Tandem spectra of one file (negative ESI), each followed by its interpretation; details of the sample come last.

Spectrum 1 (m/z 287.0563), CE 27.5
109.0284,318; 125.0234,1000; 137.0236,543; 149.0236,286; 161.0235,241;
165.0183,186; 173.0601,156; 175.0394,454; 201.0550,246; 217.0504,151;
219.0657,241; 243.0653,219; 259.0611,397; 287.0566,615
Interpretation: Precursor loses CO to 259.0611.

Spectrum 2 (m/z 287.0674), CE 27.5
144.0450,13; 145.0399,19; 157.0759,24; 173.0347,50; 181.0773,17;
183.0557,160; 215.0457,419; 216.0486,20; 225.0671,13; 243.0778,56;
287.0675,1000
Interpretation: Tentative composition C14H11N2O5-.
Peak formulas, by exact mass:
- 181.0773 C12H9N2-
- 215.0457 C11H7N2O3- (C3H4O2 lost)
- 243.0778 C13H11N2O3- (CO2 lost)
- 287.0675 precursor

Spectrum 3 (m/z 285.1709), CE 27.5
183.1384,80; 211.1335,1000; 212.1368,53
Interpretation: Tentative composition C15H25O5-.
Peak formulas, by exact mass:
- 183.1384 C11H19O2-
- 211.1335 C12H19O3- (C3H6O2 lost)

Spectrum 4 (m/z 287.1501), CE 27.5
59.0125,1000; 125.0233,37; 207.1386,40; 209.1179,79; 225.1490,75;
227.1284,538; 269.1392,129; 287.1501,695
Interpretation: Composition C14H23O6-; not identified further.

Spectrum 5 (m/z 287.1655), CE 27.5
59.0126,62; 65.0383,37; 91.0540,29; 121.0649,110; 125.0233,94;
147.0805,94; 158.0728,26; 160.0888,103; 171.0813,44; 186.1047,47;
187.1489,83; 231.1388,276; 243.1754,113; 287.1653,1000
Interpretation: Precursor loses CO2 to 243.1754.

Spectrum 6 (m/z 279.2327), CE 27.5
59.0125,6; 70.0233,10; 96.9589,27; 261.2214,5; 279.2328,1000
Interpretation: Tentative composition C18H31O2-.

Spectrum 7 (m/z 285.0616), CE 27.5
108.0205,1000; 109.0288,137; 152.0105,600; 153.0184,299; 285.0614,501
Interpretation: Precursor loses C6H8O6 to 109.0288. Small ions: 108.0205 C4H2N3O-.

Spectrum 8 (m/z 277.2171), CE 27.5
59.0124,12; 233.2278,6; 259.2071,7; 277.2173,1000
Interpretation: Composition C18H29O2-; not identified further. Likely class: Fatty Acyls.
Peak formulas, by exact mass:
- 233.2278 C17H29- (CO2 lost)
- 259.2071 C18H27O- (H2O lost)
- 277.2173 precursor

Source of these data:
Organism listed for the study: Artocarpus heterophyllus
Mass spectrometer: Q Exactive
Project: Reference metabolome of Artocarpus heterophyllus, several tissues, redundant spectra removed
